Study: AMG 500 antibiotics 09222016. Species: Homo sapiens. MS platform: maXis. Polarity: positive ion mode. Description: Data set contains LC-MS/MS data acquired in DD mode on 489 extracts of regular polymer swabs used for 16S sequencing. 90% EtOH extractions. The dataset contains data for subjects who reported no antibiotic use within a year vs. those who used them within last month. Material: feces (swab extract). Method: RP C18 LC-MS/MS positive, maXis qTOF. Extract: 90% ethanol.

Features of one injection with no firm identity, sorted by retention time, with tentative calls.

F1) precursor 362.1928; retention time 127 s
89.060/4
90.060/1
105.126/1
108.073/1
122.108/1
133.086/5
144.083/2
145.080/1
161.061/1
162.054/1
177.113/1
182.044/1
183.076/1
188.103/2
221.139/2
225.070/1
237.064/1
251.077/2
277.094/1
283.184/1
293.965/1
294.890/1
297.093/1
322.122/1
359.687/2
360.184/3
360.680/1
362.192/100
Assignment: Low-mass fragments fit 133.086 C6H13O3+, 89.060 C4H9O2+. Commonly read as 133.086 (polyethylene glycol unit), 89.060 (polyethylene glycol unit), though other structures fit. No confident formula. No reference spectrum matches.

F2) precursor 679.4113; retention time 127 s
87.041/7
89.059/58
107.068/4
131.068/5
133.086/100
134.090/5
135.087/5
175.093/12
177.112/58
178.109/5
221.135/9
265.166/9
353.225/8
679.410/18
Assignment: [M+H]+ of C30H62O16, probably HO-PEG15-OH, OCCOCCOCCOCCOCCOCCOCCOCCOCCOCCOCCOCCOCCOCCOCCO. This scan alone may not settle the call. Confidence 0.78.
Chance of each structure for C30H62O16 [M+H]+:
HO-PEG15-OH, OCCOCCOCCOCCOCCOCCOCCOCCOCCOCCOCCOCCOCCOCCOCCO (78%)
none of these (22%)
Peak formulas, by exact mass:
m/z 679.410 C30H63O16+ (precursor)
m/z 353.225 C27H29+
m/z 177.112 C8H17O4+
m/z 133.086 C6H13O3+
m/z 89.059 C4H9O2+

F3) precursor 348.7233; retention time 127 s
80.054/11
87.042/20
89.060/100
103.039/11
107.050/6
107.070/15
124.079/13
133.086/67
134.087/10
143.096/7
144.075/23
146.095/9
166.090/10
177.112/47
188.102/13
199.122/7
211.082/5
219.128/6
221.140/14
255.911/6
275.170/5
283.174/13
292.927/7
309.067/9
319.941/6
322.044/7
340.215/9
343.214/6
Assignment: Low-mass fragments fit 107.070 C4H11O3+, 103.039 C4H7O3+, 89.060 C4H9O2+. Commonly read as 89.060 (polyethylene glycol unit), though other structures fit. No confident formula. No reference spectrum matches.

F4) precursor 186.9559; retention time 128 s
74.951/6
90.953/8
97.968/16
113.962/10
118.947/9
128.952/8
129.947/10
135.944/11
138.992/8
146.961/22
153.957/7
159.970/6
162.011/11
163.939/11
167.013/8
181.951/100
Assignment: Reads as inorganic or metal-containing ion. Confidence 0.65.

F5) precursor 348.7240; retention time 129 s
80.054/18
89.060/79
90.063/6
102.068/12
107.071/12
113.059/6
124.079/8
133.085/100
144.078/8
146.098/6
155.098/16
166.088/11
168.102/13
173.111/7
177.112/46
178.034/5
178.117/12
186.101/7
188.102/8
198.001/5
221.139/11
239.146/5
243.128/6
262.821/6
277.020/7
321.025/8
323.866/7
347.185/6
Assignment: Low-mass fragments fit 133.085 C6H13O3+, 107.071 C4H11O3+, 89.060 C4H9O2+. Commonly read as 133.085 (polyethylene glycol unit), 89.060 (polyethylene glycol unit), though other structures fit. No confident formula. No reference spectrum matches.

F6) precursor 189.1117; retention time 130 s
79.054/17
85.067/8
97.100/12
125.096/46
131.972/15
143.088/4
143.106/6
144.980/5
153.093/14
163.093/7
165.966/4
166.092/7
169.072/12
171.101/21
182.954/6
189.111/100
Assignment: Ion C9H17O4+, likely [M+H]+ of C9H16O4; structure open. Confidence 0.85.
Chance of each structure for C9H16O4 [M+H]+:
Azelaic acid, O=C(O)CCCCCCCC(=O)O (22%)
none of these (78%)
Peak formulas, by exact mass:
m/z 189.111 C9H17O4+ (precursor)
m/z 171.101 C9H15O3+ (loss of H2O)
m/z 143.106 C8H15O2+ (loss of CH2O2)
m/z 125.096 C8H13O+ (loss of CH2O2 + H2O)
m/z 97.100 C7H13+ (loss of C2H4O4)
m/z 79.054 C6H7+

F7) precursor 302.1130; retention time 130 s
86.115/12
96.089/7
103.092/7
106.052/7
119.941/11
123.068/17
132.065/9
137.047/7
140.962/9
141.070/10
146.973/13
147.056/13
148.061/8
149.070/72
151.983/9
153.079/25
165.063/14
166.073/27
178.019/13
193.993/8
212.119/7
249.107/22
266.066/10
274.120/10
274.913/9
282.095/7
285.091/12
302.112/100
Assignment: Ion formula probably C15H16N3O4+.

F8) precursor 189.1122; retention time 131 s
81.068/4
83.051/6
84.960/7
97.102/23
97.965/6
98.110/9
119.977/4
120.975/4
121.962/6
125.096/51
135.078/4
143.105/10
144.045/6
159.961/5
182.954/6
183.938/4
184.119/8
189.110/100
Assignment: Ion C9H17O4+, likely [M+H]+ of C9H16O4; structure open.

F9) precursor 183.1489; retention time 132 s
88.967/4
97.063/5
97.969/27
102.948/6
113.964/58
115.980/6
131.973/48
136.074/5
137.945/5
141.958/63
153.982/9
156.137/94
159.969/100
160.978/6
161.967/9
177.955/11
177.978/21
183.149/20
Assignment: The ion is C10H19N2O+. This scan alone may not settle the call. Much of the strong signal is not assigned to this ion.

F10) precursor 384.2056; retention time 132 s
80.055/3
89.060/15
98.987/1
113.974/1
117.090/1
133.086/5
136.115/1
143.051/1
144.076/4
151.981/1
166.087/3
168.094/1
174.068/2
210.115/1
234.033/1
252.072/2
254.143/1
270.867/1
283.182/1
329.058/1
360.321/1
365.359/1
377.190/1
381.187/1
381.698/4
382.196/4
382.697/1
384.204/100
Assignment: Low-mass fragments fit 144.076 C5H10N3O2+, 133.086 C6H13O3+, 89.060 C4H9O2+. Commonly read as 133.086 (polyethylene glycol unit), 89.060 (polyethylene glycol unit), though other structures fit. No confident formula. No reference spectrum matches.

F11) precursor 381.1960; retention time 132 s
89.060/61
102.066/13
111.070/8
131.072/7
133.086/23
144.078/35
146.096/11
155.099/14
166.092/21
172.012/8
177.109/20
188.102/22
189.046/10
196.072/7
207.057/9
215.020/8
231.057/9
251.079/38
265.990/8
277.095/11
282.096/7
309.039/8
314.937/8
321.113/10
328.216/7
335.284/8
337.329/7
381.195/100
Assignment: Low-mass fragments fit 146.096 C10H12N+, 89.060 C4H9O2+. Commonly read as 89.060 (polyethylene glycol unit), though other structures fit. No confident formula. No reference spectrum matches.

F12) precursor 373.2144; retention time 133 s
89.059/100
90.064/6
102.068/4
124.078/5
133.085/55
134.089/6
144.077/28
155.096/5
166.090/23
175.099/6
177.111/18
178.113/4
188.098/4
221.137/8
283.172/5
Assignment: Probably not a sample metabolite as such: magnesium adduct ion, MgC11H33N4O8+. Confidence 0.58.

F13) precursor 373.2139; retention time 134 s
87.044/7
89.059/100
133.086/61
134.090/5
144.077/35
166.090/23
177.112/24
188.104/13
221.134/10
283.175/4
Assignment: Probably not a sample metabolite as such: magnesium adduct ion, MgC11H33N4O8+. Confidence 0.58.

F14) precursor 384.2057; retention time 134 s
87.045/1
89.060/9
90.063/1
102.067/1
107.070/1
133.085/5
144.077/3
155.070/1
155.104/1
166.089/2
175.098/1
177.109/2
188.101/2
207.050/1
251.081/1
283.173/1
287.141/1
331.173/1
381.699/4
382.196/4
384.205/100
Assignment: Low-mass fragments fit 155.070 C8H11O3+, 133.085 C6H13O3+, 107.070 C4H11O3+, 89.060 C4H9O2+. Commonly read as 133.085 (polyethylene glycol unit), 89.060 (polyethylene glycol unit), though other structures fit. No confident formula. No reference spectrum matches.

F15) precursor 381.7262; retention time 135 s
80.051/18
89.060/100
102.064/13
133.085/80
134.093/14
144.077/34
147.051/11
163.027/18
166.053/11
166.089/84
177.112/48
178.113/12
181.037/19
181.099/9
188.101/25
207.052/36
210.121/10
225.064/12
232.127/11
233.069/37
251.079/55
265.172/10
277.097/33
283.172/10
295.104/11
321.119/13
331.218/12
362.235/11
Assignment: Low-mass fragments fit 133.085 C6H13O3+, 89.060 C4H9O2+. Commonly read as 133.085 (polyethylene glycol unit), 89.060 (polyethylene glycol unit), though other structures fit. No confident formula. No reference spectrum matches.

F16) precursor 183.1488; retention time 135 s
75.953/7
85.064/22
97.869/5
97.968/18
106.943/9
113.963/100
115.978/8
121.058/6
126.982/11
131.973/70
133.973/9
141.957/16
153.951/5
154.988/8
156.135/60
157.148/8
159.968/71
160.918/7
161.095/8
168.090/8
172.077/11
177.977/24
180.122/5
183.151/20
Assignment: The ion is C10H19N2O+. This scan alone may not settle the call. Much of the strong signal is not assigned to this ion.

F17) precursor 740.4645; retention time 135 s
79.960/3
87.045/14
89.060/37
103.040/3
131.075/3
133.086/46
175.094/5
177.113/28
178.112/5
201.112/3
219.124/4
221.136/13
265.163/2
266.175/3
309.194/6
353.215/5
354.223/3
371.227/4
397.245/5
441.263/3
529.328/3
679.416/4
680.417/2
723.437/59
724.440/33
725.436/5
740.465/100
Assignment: Tentatively HO-PEG16-OH, OCCOCCOCCOCCOCCOCCOCCOCCOCCOCCOCCOCCOCCOCCOCCOCCO (C32H66O17, [M+NH4]+). Confidence 0.67.
Chance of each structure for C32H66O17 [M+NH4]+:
HO-PEG16-OH, OCCOCCOCCOCCOCCOCCOCCOCCOCCOCCOCCOCCOCCOCCOCCOCCO (67%)
none of these (33%)
Peak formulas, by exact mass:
m/z 740.465 C32H70NO17+ (precursor)
m/z 723.437 C32H67O17+ (loss of NH3)
m/z 371.227 C16H35O9+
m/z 353.215 C16H33O8+
m/z 309.194 C17H27NO4+•
m/z 266.175 C15H24NO3+
m/z 265.163 C12H25O6+
m/z 201.112 C10H17O4+
m/z 133.086 C6H13O3+
m/z 89.060 C4H9O2+
m/z 87.045 C4H7O2+

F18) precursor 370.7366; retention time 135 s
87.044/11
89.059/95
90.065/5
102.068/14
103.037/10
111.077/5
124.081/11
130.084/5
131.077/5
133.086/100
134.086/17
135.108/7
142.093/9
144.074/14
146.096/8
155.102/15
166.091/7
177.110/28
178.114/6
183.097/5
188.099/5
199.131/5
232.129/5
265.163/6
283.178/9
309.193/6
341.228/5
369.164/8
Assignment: Low-mass fragments fit 146.096 C10H12N+, 133.086 C6H13O3+, 89.059 C4H9O2+, 87.044 C4H7O2+. Commonly read as 133.086 (polyethylene glycol unit), 89.059 (polyethylene glycol unit), though other structures fit. No confident formula. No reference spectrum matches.

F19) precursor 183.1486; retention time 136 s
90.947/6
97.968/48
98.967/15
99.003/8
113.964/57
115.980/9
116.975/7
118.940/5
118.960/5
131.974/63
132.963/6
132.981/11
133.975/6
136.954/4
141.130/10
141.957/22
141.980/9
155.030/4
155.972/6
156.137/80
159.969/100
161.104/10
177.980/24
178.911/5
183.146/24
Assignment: Ion C10H19N2O+, likely [M+H]+ of C10H18N2O; structure open. Much of the strong signal is not assigned to this ion.
